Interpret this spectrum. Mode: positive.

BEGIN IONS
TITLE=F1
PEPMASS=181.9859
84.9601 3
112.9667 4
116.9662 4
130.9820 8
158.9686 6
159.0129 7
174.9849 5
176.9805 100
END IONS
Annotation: Reads as inorganic or metal-containing ion. tR 26 s.

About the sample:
MS platform: Q Exactive Plus
Run details: material: backyard soil; method: C18 reverse phase, positive mode, Q Exactive Plus; setting: city: Blue Springs; extract: methanol/dichloromethane/ethyl acetate/acetonitrile 1:1:1:1; state: MO
Study: Universtiy of Oklahoma USA soils 2019
Tags: soil, citizen science
Repository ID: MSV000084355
